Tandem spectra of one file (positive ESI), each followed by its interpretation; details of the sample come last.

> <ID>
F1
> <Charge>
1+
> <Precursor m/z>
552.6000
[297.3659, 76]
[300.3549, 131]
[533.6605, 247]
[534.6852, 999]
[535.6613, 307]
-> Reads as inorganic or metal-containing ion. Observed at 68.4 min.

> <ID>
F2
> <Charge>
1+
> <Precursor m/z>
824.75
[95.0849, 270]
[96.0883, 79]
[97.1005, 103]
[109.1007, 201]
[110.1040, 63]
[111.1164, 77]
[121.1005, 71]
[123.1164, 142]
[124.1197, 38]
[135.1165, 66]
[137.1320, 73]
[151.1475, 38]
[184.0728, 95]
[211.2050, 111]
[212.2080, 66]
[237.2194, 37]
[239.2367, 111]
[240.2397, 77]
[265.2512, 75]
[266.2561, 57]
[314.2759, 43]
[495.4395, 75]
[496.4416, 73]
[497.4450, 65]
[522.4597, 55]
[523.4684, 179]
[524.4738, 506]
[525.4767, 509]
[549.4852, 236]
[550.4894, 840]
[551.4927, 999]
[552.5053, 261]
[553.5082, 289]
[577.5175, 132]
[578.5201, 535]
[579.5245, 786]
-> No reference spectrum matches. No formula scored well. Small ions: 137.1320 C10H17+, 135.1165 C10H15+, 123.1164 C9H15+, 121.1005 C9H13+, 111.1164 C8H15+, 109.1007 C8H13+, 97.1005 C7H13+, 95.0849 C7H11+. Observed at 71.4 min.

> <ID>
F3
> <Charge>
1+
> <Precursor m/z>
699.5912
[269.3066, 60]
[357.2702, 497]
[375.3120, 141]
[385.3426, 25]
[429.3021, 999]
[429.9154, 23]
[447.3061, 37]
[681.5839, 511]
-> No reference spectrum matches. No formula scored well. Observed at 66.7 min.

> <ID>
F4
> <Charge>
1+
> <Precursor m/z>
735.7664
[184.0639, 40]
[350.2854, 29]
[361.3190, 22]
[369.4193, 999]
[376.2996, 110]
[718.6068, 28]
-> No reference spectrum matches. No formula scored well. Observed at 54.4 min.

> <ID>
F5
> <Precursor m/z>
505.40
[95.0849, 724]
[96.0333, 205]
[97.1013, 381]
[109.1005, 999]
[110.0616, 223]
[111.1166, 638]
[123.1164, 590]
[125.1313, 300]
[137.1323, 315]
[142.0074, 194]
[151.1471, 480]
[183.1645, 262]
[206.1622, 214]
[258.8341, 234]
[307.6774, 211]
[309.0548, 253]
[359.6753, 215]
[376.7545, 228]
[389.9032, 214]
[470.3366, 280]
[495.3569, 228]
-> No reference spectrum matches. No formula scored well. Small ions: 151.1471 C11H19+, 137.1323 C10H17+, 125.1313 C9H17+, 123.1164 C9H15+, 111.1166 C8H15+, 109.1005 C8H13+, 97.1013 C7H13+, 95.0849 C7H11+. Observed at 68.9 min.

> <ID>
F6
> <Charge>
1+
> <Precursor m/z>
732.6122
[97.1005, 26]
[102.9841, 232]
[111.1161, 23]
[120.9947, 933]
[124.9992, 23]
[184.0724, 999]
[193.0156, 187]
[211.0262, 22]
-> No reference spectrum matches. No formula scored well. Observed at 66.7 min.

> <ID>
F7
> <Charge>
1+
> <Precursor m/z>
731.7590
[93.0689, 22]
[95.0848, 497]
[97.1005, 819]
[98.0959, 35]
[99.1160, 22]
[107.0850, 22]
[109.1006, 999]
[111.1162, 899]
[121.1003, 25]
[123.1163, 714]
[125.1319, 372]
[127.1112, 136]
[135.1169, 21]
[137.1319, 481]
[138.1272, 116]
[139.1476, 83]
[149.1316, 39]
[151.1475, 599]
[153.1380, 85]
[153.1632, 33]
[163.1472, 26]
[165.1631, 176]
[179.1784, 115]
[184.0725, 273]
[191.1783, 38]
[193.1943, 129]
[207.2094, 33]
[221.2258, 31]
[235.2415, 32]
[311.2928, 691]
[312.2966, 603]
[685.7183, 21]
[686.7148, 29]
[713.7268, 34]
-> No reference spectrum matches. No formula scored well. Small ions: 165.1631 C12H21+, 153.1380 C9H17N2+, 151.1475 C11H19+, 139.1476 C10H19+, 138.1272 C9H16N+, 137.1319 C10H17+, 127.1112 C8H15O+, 125.1319 C9H17+, 123.1163 C9H15+, 111.1162 C8H15+, 109.1006 C8H13+, 97.1005 C7H13+, 95.0848 C7H11+. Observed at 67.8 min.

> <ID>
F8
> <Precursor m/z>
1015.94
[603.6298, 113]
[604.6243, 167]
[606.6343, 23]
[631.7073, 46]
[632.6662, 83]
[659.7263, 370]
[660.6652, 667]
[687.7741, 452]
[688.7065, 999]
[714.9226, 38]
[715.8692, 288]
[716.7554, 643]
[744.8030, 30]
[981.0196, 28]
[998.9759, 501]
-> Ion formula probably C65H124NO6+. The selected precursor is its M+1 isotope peak. Observed at 74.4 min.

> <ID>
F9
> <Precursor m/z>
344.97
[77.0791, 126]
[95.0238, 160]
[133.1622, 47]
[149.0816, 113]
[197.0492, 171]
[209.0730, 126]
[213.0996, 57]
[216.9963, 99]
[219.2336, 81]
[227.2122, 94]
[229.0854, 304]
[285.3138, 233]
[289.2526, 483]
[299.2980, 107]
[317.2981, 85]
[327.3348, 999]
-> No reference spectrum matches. No formula scored well. Small ions: 95.0238 C4H3N2O+. Observed at 56.6 min.

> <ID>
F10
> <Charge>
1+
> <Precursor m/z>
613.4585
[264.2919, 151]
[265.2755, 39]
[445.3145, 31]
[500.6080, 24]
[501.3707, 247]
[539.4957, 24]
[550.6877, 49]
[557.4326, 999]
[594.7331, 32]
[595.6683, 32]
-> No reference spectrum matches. No formula scored well. Observed at 65.0 min.

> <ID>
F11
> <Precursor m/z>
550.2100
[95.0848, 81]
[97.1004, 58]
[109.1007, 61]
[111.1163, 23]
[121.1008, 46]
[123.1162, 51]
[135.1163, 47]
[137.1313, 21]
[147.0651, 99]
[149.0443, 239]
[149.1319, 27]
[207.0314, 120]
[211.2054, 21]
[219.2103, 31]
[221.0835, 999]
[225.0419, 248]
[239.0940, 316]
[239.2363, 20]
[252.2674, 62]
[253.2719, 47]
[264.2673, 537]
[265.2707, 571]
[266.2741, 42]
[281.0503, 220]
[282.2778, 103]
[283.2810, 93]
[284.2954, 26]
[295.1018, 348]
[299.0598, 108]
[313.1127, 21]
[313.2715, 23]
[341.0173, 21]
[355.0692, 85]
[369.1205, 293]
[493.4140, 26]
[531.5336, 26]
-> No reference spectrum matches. No formula scored well. Small ions: 123.1162 C9H15+, 109.1007 C8H13+, 97.1004 C7H13+, 95.0848 C7H11+. Observed at 59.5 min.

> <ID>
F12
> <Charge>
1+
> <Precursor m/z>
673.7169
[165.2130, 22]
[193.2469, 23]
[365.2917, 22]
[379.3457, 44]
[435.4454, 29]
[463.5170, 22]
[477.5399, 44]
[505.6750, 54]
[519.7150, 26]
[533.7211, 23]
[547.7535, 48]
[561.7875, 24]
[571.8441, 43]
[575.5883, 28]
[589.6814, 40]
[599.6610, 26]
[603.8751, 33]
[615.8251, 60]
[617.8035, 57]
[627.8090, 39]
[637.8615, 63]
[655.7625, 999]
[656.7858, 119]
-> Reads as inorganic or metal-containing ion. Observed at 70.7 min.

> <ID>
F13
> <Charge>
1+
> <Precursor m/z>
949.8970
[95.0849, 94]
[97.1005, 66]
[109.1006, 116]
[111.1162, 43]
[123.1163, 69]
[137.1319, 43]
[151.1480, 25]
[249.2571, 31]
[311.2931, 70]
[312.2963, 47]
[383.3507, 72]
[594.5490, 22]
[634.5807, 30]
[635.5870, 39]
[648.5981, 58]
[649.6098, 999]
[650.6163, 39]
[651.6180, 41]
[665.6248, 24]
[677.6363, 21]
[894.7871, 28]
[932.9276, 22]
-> Ion formula probably C60H118NO6+. Observed at 73.7 min.

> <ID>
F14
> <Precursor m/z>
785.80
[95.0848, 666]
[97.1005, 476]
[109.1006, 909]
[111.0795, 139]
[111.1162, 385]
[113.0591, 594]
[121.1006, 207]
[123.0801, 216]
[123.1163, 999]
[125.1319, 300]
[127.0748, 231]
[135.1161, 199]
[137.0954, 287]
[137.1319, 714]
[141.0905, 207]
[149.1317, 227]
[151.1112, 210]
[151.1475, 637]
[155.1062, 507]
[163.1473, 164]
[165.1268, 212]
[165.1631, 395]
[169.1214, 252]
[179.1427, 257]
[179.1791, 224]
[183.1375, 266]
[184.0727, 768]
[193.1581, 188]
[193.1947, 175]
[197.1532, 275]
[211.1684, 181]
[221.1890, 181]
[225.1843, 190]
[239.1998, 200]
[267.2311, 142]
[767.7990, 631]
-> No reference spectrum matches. No formula scored well. Small ions: 169.1214 C10H17O2+, 165.1631 C12H21+, 165.1268 C11H17O+, 163.1473 C12H19+, 155.1062 C9H15O2+, 151.1475 C11H19+, 151.1112 C10H15O+, 149.1317 C11H17+, 141.0905 C8H13O2+, 137.1319 C10H17+, 137.0954 C9H13O+, 135.1161 C10H15+, 127.0748 C7H11O2+, 125.1319 C9H17+, 123.1163 C9H15+, 123.0801 C8H11O+, 121.1006 C9H13+, 113.0591 C6H9O2+, 111.1162 C8H15+, 109.1006 C8H13+, 97.1005 C7H13+, 95.0848 C7H11+. Observed at 72.0 min.

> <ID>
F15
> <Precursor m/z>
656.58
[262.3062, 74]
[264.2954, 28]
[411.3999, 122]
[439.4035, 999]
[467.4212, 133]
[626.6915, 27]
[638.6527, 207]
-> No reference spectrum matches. No formula scored well. Observed at 65.2 min.

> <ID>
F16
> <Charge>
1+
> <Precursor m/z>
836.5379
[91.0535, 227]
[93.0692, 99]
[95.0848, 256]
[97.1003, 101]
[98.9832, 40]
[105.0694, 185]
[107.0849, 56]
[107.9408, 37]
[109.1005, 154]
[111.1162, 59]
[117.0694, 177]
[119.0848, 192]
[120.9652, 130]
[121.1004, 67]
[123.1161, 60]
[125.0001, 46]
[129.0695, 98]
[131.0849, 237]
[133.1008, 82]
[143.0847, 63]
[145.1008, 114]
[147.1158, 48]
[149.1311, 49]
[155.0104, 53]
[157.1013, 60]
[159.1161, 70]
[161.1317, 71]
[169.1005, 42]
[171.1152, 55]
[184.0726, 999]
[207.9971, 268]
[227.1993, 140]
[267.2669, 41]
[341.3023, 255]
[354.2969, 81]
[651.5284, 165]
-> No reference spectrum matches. No formula scored well. Small ions: 161.1317 C12H17+, 159.1161 C12H15+, 145.1008 C11H13+, 143.0847 C11H11+, 133.1008 C10H13+, 131.0849 C10H11+, 129.0695 C10H9+, 123.1161 C9H15+, 121.1004 C9H13+, 119.0848 C9H11+, 117.0694 C9H9+, 111.1162 C8H15+, 109.1005 C8H13+, 107.0849 C8H11+, 105.0694 C8H9+, 97.1003 C7H13+, 95.0848 C7H11+, 93.0692 C7H9+, 91.0535 C7H7+. Observed at 47.8 min.

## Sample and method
Sample origin: Homo sapiens
Acquired on: LTQ Orbitrap Velos
Preparation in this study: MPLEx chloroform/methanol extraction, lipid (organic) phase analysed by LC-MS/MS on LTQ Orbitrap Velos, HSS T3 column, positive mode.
Extract: MPLEx chloroform phase (lipids)
Material: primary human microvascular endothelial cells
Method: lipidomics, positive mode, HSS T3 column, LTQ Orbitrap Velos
Time: 0 h
Treatment: mock infection
Project: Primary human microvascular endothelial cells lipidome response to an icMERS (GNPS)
Keywords: omics, lipidomics, MERS-CoV
